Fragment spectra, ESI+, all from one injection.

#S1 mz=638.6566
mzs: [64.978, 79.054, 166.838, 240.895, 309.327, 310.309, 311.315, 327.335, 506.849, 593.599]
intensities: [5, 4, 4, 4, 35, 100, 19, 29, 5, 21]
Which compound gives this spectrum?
Losses from the precursor: C2H7N to 593.599. Formula candidates: C40H84N3O2+ (score 0.09, explains 68%). Retention time: 456 s.

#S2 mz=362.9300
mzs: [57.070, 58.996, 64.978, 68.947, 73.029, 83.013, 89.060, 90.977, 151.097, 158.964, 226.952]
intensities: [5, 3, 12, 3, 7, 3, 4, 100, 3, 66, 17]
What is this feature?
Reads as salt cluster ion (C2H9O10SNa6+). Retention time: 457 s.

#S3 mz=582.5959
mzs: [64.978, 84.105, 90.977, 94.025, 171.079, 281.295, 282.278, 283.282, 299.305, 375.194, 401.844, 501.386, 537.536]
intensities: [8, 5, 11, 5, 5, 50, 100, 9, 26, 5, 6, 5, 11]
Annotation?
[M+NH4]+ of C36H72N2O2; a weak lead is N-[2-(hexadecanoylamino)ethyl]octadecanamide, CCCCCCCCCCCCCCCCCC(=O)NCCNC(=O)CCCCCCCCCCCCCCC or something close to it. Retention time: 457 s.
Ranked candidates for C36H72N2O2 [M+NH4]+: N-[2-(hexadecanoylamino)ethyl]octadecanamide, CCCCCCCCCCCCCCCCCC(=O)NCCNC(=O)CCCCCCCCCCCCCCC 70%; none of these 30%
Fragment ions: 281.295 = C18H37N2+; 282.278 = C18H36NO+; 299.305 = C18H39N2O+; 537.536 = C34H69N2O2+ loss of C2H7N

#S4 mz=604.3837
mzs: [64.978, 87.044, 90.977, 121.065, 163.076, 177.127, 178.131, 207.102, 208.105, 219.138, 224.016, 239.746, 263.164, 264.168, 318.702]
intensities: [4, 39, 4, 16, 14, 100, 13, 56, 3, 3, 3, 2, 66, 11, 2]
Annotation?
Likely Cc1cc(CCC(=O)OCCOCCOCCOC(=O)CCc2cc(C)c(O)c(C(C)(C)C)c2)cc(C(C)(C)C)c1O (C34H50O8, [M+NH4]+). Likely class: Benzene and substituted derivatives. Retention time: 457 s.
Ranked candidates for C34H50O8 [M+NH4]+: Cc1cc(CCC(=O)OCCOCCOCCOC(=O)CCc2cc(C)c(O)c(C(C)(C)C)c2)cc(C(C)(C)C)c1O 85%; none of these 15%
Fragment ions: 87.044 = C4H7O2+; 121.065 = C8H9O+; 163.076 = C10H11O2+; 177.127 = C12H17O+; 207.102 = C12H15O3+; 263.164 = C16H23O3+

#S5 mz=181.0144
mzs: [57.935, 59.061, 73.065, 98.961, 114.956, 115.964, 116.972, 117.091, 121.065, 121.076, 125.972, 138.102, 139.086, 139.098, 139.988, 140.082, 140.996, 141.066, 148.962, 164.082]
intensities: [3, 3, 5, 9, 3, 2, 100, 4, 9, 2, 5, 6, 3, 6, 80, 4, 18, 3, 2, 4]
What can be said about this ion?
Reads as nickel adduct ion (NiC6H9N3+). Retention time: 459 s.

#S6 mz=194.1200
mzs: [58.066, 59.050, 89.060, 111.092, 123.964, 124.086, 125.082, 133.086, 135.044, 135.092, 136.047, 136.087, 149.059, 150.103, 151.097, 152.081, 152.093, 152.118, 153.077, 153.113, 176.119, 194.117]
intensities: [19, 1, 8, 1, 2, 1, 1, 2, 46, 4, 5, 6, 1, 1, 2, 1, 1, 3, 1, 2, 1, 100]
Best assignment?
C11H16NO2+; most likely C11H15NO2 as [M+H]+. No structure assigned. Retention time: 459 s.
Fragment ions: 58.066 = C3H8N+; 135.044 = C8H7O2+ loss of C3H9N; 194.117 = C11H16NO2+ precursor

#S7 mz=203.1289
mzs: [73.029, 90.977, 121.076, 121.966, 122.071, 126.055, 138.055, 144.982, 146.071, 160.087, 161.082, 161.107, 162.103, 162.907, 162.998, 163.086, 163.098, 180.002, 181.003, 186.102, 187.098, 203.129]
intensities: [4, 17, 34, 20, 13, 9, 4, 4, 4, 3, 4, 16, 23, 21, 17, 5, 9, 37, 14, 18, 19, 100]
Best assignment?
Best ion formula, uncertain: C11H15N4+. This scan alone may not settle the call. Retention time: 460 s.

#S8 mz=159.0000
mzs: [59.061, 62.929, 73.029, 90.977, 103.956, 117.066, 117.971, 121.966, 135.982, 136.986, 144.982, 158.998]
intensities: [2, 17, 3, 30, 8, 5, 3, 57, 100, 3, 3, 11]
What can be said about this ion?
Reads as inorganic or metal-containing ion. Retention time: 460 s.

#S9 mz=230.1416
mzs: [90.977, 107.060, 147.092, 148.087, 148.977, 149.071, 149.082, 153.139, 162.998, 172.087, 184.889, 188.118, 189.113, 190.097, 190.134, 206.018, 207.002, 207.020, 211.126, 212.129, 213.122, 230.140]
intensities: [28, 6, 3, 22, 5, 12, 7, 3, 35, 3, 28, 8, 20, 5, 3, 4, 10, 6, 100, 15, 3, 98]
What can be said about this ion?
Best ion formula, uncertain: C12H16N5+. This scan alone may not settle the call. Retention time: 460 s.

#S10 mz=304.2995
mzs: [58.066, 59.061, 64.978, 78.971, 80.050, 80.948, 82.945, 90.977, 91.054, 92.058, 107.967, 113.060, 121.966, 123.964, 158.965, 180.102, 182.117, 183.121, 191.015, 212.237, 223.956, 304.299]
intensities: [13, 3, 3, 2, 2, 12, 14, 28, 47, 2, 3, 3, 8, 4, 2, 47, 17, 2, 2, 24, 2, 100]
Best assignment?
Composition C21H38N+; not identified further. Retention time: 461 s.

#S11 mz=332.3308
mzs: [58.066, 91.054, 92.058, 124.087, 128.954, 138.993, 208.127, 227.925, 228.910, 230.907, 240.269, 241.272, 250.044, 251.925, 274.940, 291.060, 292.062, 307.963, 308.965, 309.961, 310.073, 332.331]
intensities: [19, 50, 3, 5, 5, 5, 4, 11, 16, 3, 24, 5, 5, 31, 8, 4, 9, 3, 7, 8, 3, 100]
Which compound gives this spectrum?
[M]+ of C23H42N; a weak lead is Benzyl-dimethyl-tetradecylammonium, CCCCCCCCCCCCCC[N+](C)(C)Cc1ccccc1 or something close to it. Likely class: Benzene and substituted derivatives. Retention time: 461 s.
Ranked candidates: Benzyl-dimethyl-tetradecylammonium, CCCCCCCCCCCCCC[N+](C)(C)Cc1ccccc1 as [M]+ 58%; N-benzylhexadecan-1-amine, CCCCCCCCCCCCCCCCNCc1ccccc1 as [M+H]+ 4%; none of these 38%
Fragment ions: 58.066 = C3H8N+; 91.054 = C7H7+; 240.269 = C16H34N+ loss of C7H8; 332.331 = C23H42N+ precursor

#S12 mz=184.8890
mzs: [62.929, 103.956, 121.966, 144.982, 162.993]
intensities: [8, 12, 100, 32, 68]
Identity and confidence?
Reads as inorganic or metal-containing ion. Retention time: 462 s.

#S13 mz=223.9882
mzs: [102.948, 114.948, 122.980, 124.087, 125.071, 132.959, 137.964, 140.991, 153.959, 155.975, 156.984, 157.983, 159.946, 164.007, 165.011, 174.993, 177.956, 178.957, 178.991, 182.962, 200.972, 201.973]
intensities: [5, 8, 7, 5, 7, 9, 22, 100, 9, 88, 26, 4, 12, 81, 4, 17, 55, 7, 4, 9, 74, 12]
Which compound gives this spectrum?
Reads as inorganic or metal-containing ion. Retention time: 462 s.

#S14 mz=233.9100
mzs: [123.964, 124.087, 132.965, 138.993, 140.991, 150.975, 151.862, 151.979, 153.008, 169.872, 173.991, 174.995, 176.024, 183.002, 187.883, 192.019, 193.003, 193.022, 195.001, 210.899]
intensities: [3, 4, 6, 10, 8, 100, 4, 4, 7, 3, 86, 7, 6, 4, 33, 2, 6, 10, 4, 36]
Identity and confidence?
Reads as inorganic or metal-containing ion. This scan alone may not settle the call. Retention time: 462 s.

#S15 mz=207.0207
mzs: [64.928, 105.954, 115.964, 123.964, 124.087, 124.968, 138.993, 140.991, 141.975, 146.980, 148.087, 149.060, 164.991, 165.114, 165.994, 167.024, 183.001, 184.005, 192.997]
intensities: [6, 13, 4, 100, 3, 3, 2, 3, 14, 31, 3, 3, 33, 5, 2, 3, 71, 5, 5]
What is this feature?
Reads as inorganic or metal-containing ion. This scan alone may not settle the call. Retention time: 462 s.

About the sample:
Source: Rattus norvegicus
Instrument: Q Exactive
This injection: material: feces
Data set: ONR RatStudy
Tags: Sleep Deprivation
